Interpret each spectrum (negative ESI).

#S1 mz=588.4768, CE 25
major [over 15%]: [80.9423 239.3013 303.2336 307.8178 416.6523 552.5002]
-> Composition C34H67ClNO4-; not identified further. This ion alone may not settle the call. Eluted at 562 s.

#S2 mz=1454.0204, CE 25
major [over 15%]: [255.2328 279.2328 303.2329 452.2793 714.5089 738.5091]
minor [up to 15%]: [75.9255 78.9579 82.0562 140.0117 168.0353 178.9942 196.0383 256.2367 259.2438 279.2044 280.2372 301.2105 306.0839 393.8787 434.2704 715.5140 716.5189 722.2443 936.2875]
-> Ion formula probably C80H147N2O16P2-. Eluted at 549 s.
Assigned peaks: 140.0117 C2H7NO4P- | 255.2328 C16H31O2- | 259.2438 C19H31- | 279.2328 C18H31O2- | 303.2329 C20H31O2- | 452.2793 C28H38NO4-

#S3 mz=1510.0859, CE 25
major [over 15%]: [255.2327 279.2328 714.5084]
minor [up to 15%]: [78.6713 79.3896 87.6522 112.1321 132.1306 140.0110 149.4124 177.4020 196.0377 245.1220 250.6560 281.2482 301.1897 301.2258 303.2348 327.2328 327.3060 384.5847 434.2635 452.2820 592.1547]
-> Ion formula probably C84H155N2O16P2-. This ion alone may not settle the call. Confidence 0.73. Eluted at 552 s.
Assigned peaks: 255.2327 C16H31O2- | 279.2328 C18H31O2-

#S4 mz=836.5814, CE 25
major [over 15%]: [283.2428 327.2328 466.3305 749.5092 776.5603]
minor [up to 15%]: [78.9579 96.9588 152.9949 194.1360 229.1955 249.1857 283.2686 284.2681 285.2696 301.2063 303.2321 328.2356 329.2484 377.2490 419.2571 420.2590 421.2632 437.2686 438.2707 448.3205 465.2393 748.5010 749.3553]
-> A weak lead: PC O-38:6, C46H82NO7P, [M+HCOO]-. Confidence 0.68. Eluted at 539 s.
Assigned peaks: 152.9949 C3H6O5P- | 229.1955 C17H25- | 283.2428 C21H31- | 327.2328 C22H31O2- | 329.2484 C22H33O2- | 419.2571 C21H40O6P- | 437.2686 C28H37O4- | 466.3305 C23H49NO6P- | 776.5603 C45H79NO7P- loss of C2H4O2

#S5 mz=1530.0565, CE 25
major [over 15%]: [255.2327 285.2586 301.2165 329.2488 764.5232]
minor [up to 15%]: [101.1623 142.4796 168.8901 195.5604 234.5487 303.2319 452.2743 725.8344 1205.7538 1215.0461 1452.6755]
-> Composition C86H151N2O16P2-; not identified further. Likely class: Glycerophospholipids. This ion alone may not settle the call. Confidence 0.96. Eluted at 563 s.
Assigned peaks: 255.2327 C16H31O2- | 285.2586 C21H33- | 301.2165 C20H29O2- | 303.2319 C20H31O2- | 1205.7538 C65H111N2O14P2-

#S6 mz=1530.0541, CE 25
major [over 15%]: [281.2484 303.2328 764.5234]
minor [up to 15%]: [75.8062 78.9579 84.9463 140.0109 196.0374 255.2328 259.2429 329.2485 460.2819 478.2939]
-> Composition C86H151N2O16P2-; not identified further. This ion alone may not settle the call. Confidence 0.98. Eluted at 542 s.
Assigned peaks: 255.2328 C16H31O2- | 259.2429 C19H31- | 281.2484 C18H33O2- | 303.2328 C20H31O2- | 478.2939 C23H45NO7P-

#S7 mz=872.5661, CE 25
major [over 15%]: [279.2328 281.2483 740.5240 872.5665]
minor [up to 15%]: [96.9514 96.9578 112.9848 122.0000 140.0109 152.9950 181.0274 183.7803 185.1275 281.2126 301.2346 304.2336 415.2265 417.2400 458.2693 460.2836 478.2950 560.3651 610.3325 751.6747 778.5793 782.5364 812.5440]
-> Ion formula probably C46H83NO12P-. Confidence 0.73. Eluted at 540 s.
Assigned peaks: 152.9950 C3H6O5P- | 279.2328 C18H31O2- | 281.2483 C18H33O2- | 417.2400 C21H38O6P- | 460.2836 C23H43NO6P- | 478.2950 C30H40NO4- | 740.5240 C41H75NO8P- loss of C5H8O4 | 872.5665 precursor

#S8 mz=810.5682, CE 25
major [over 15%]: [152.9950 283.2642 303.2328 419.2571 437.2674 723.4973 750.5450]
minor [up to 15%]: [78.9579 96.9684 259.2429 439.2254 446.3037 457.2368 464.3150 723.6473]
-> Likely formula C44H80NO7P ([M+HCOO]-, ion C45H81NO9P-). Likely class: Glycerophospholipids. A better scan would help confirm this. Confidence 0.89. The spectrum may be mixed. Eluted at 548 s.
Assigned peaks: 152.9950 C3H6O5P- | 259.2429 C19H31- | 283.2642 C18H35O2- | 303.2328 C20H31O2- | 419.2571 C21H40O6P- | 437.2674 C21H42O7P- | 439.2254 C23H36O6P- | 464.3150 C23H47NO6P- | 723.4973 C41H72O8P- loss of C4H9NO | 750.5450 C43H77NO7P- loss of C2H4O2

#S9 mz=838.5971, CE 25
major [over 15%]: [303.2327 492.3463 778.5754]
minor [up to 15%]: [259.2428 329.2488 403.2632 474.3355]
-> Likely formula C46H84NO7P ([M+HCOO]-, ion C47H85NO9P-). Confidence 0.93. Eluted at 562 s.
Assigned peaks: 259.2428 C19H31- | 303.2327 C20H31O2- | 329.2488 C22H33O2- | 474.3355 C25H49NO5P- | 492.3463 C25H51NO6P- | 778.5754 C45H81NO7P- loss of C2H4O2

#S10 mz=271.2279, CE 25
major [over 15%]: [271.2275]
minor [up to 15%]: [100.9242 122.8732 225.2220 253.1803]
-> Composition C16H31O3-; not identified further. Eluted at 558 s.

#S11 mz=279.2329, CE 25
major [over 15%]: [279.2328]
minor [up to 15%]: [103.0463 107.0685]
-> Ion formula probably C18H31O2-. A better scan would help confirm this. Eluted at 550 s.

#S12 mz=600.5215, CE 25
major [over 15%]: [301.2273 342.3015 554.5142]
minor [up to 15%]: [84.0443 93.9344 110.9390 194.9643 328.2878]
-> Composition C35H70NO6-; not identified further. Likely class: Sphingolipids. A better scan would help confirm this. Confidence 0.98. Eluted at 546 s.
Assigned peaks: 342.3015 C20H40NO3- | 554.5142 C34H68NO4- loss of CH2O2

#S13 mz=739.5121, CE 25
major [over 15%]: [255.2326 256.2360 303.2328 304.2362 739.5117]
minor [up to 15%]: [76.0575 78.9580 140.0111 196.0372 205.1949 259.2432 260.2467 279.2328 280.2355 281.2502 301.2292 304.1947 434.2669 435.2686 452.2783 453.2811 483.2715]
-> Candidate ion formulas, none certain: C40H71N2O10- (77% of fragment height). If C40H71N2O10-: assigned ions: 453.2811 C20H41N2O9-, 303.2328 C20H31O2-, 279.2328 C18H31O2-, 259.2432 C19H31-, 255.2326 C16H31O2-. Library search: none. Eluted at 561 s.

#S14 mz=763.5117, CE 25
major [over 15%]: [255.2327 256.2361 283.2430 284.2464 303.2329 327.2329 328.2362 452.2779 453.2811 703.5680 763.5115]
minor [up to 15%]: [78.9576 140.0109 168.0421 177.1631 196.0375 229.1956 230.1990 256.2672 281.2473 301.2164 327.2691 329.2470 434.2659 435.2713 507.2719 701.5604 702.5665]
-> Ion formula probably C43H73NO8P-. Likely class: Glycerophospholipids. The selected precursor is its M+1 isotope peak. Confidence 0.89. Eluted at 540 s.

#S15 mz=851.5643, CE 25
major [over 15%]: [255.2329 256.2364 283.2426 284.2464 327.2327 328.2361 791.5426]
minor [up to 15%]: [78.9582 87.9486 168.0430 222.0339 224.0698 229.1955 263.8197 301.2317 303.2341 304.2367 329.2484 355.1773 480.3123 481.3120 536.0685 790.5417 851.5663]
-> Composition C47H81NO10P-; not identified further. The selected precursor is its M+1 isotope peak. Eluted at 546 s.

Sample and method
Instrument: Thermo Q Exactive Plus Orbitrap
Run type: pooled QC
Method: negative mode, reversed phase C18
This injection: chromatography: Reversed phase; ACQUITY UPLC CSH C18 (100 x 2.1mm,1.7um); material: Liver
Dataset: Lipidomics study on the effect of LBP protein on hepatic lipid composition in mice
